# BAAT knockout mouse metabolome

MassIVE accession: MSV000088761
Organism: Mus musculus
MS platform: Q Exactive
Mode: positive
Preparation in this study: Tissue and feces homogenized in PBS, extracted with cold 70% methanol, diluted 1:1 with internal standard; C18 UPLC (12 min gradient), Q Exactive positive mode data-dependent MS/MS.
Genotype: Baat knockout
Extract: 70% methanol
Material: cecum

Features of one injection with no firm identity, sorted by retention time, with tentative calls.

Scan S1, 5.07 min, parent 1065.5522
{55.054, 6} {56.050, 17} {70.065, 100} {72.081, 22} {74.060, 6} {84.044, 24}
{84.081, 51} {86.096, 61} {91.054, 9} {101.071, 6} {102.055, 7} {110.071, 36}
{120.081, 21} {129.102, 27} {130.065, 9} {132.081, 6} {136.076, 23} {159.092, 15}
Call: Small ions: 159.092 C10H11N2+, 136.076 C8H10NO+, 132.081 C9H10N+, 130.065 C9H8N+, 129.102 C6H13N2O+, 120.081 C8H10N+, 110.071 C5H8N3+, 102.055 C4H8NO2+, 101.071 C4H9N2O+, 91.054 C7H7+, 86.096 C5H12N+, 84.081 C5H10N+, 84.044 C4H6NO+, 74.060 C3H8NO+, 72.081 C4H10N+, 70.065 C4H8N+, 56.050 C3H6N+, 55.054 C4H7+. Possible markers: 136.076 (tyrosine immonium), 120.081 (phenylalanine immonium), 110.071 (histidine immonium). No formula scored well. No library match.

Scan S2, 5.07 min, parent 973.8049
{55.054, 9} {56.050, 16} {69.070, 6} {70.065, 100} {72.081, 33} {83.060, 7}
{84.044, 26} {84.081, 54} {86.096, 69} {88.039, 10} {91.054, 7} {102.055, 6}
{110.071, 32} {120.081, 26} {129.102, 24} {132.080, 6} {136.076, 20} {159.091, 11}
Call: Small ions: 159.091 C10H11N2+, 136.076 C8H10NO+, 132.080 C9H10N+, 129.102 C6H13N2O+, 120.081 C8H10N+, 110.071 C5H8N3+, 102.055 C4H8NO2+, 91.054 C7H7+, 88.039 C3H6NO2+, 86.096 C5H12N+, 84.081 C5H10N+, 84.044 C4H6NO+, 83.060 C4H7N2+, 72.081 C4H10N+, 70.065 C4H8N+, 69.070 C5H9+, 56.050 C3H6N+, 55.054 C4H7+. Possible markers: 136.076 (tyrosine immonium), 120.081 (phenylalanine immonium), 110.071 (histidine immonium). No formula scored well. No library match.

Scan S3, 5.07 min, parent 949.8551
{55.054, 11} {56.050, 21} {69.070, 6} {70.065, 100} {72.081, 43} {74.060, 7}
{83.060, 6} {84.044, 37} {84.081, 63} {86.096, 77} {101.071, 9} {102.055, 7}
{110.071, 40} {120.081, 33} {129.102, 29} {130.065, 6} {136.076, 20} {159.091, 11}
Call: Small ions: 136.076 C8H10NO+, 130.065 C9H8N+, 129.102 C6H13N2O+, 120.081 C8H10N+, 110.071 C5H8N3+, 102.055 C4H8NO2+, 101.071 C4H9N2O+, 86.096 C5H12N+, 84.081 C5H10N+, 84.044 C4H6NO+, 83.060 C4H7N2+, 74.060 C3H8NO+, 72.081 C4H10N+, 70.065 C4H8N+, 69.070 C5H9+, 56.050 C3H6N+, 55.054 C4H7+. Possible markers: 136.076 (tyrosine immonium), 120.081 (phenylalanine immonium), 110.071 (histidine immonium). No formula scored well. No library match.

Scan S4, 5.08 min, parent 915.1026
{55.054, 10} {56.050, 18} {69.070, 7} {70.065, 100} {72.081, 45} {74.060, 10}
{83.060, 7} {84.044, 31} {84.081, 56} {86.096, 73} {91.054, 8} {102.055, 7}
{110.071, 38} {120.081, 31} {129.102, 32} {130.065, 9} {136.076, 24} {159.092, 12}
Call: Small ions: 159.092 C10H11N2+, 136.076 C8H10NO+, 130.065 C9H8N+, 129.102 C6H13N2O+, 120.081 C8H10N+, 110.071 C5H8N3+, 102.055 C4H8NO2+, 91.054 C7H7+, 86.096 C5H12N+, 84.081 C5H10N+, 84.044 C4H6NO+, 83.060 C4H7N2+, 74.060 C3H8NO+, 72.081 C4H10N+, 70.065 C4H8N+, 69.070 C5H9+, 56.050 C3H6N+, 55.054 C4H7+. Possible markers: 136.076 (tyrosine immonium), 120.081 (phenylalanine immonium), 110.071 (histidine immonium). No formula scored well. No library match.

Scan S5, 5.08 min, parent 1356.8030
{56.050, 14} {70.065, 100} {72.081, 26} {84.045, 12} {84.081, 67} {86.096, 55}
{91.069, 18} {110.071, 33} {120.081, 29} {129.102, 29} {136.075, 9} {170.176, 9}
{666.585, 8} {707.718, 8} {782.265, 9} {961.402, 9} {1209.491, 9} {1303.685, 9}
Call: Ion formula probably C68H106N15O14+. Another ion of the same compound would help confirm this. Confidence 0.56.
Assigned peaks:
961.402 C45H57N10O14+
136.075 C8H10NO+
129.102 C6H13N2O+
120.081 C8H10N+
110.071 C5H8N3+
86.096 C5H12N+
84.081 C5H10N+
84.045 C4H6NO+
72.081 C4H10N+
70.065 C4H8N+
56.050 C3H6N+

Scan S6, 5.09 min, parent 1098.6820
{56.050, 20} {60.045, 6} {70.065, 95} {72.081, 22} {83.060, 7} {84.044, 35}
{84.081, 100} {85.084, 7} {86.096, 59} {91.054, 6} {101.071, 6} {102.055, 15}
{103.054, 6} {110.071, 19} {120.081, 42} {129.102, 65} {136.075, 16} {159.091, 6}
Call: Small ions: 159.091 C10H11N2+, 136.075 C8H10NO+, 129.102 C6H13N2O+, 120.081 C8H10N+, 110.071 C5H8N3+, 103.054 C8H7+, 102.055 C4H8NO2+, 101.071 C4H9N2O+, 91.054 C7H7+, 86.096 C5H12N+, 84.081 C5H10N+, 84.044 C4H6NO+, 83.060 C4H7N2+, 72.081 C4H10N+, 70.065 C4H8N+, 60.045 C2H6NO+, 56.050 C3H6N+. Possible markers: 136.075 (tyrosine immonium), 120.081 (phenylalanine immonium), 110.071 (histidine immonium). No formula scored well. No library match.

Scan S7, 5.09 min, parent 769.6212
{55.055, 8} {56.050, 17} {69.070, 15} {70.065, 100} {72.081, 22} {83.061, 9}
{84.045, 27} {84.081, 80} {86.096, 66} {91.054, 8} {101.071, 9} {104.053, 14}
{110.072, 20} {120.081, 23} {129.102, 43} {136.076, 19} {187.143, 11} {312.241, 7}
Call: Small ions: 136.076 C8H10NO+, 129.102 C6H13N2O+, 120.081 C8H10N+, 101.071 C4H9N2O+, 91.054 C7H7+, 86.096 C5H12N+, 84.081 C5H10N+, 84.045 C4H6NO+, 83.061 C4H7N2+, 72.081 C4H10N+, 70.065 C4H8N+, 69.070 C5H9+, 56.050 C3H6N+, 55.055 C4H7+. Possible markers: 136.076 (tyrosine immonium), 120.081 (phenylalanine immonium), 86.096 (leucine or isoleucine immonium). No formula scored well. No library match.

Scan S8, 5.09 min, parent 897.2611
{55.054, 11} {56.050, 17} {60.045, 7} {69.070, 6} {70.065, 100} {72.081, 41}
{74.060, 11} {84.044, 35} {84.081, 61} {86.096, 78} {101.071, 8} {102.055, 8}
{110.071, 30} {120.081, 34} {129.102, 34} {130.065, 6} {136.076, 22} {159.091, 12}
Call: Small ions: 159.091 C10H11N2+, 136.076 C8H10NO+, 130.065 C9H8N+, 129.102 C6H13N2O+, 120.081 C8H10N+, 110.071 C5H8N3+, 102.055 C4H8NO2+, 101.071 C4H9N2O+, 86.096 C5H12N+, 84.081 C5H10N+, 84.044 C4H6NO+, 74.060 C3H8NO+, 72.081 C4H10N+, 70.065 C4H8N+, 69.070 C5H9+, 60.045 C2H6NO+, 56.050 C3H6N+, 55.054 C4H7+. Possible markers: 136.076 (tyrosine immonium), 120.081 (phenylalanine immonium), 110.071 (histidine immonium). No formula scored well. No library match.
